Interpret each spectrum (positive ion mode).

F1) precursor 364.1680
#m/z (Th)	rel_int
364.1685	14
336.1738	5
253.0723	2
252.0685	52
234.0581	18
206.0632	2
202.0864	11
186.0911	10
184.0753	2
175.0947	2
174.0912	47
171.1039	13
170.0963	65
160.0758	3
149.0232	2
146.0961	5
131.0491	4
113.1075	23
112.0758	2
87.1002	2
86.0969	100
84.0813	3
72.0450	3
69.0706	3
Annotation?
Tentatively CN(C)c1cccc2c(S(=O)(=O)NCCCCCC(N)=O)cccc12 or a related isomer (C18H25N3O3S, [M+H]+). Class: Naphthalenes. Estimated probability 0.51. Elutes at 40.7 min.
Peak assignments: 364.1685 = C18H26N3O3S+ precursor | 336.1738 = C17H26N3O2S+ loss of CO | 252.0685 = C12H14NO3S+ | 234.0581 = C12H12NO2S+ | 202.0864 = C12H12NO2+ | 186.0911 = C12H12NO+ | 174.0912 = C11H12NO+ | 171.1039 = C12H13N+• | 170.0963 = C12H12N+ | 146.0961 = C10H12N+ | 131.0491 = C9H7O+ | 113.1075 = C6H13N2+ | 86.0969 = C5H12N+

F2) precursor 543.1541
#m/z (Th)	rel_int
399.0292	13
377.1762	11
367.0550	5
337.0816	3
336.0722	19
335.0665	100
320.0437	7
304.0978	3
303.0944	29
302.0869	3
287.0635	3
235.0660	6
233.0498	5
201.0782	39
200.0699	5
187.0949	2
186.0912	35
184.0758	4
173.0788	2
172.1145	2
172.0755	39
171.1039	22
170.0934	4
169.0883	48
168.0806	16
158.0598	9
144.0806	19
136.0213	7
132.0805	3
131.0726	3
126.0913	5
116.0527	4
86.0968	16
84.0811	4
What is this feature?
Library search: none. No confident formula. Small ions: 144.0806 C10H10N+, 86.0968 C5H12N+. Elutes at 40.8 min.

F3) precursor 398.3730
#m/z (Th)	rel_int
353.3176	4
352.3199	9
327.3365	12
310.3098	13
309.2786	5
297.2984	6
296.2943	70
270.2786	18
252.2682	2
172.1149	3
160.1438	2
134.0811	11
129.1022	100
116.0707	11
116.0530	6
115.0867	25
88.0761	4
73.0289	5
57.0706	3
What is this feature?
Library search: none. No confident formula. Small ions: 134.0811 C5H12NO3+, 129.1022 C6H13N2O+, 116.0707 C5H10NO2+, 115.0867 C5H11N2O+, 73.0289 C3H5O2+. Elutes at 41.1 min.

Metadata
Source given for the study: environmental samples
Method: carboxylic derivatization
Title: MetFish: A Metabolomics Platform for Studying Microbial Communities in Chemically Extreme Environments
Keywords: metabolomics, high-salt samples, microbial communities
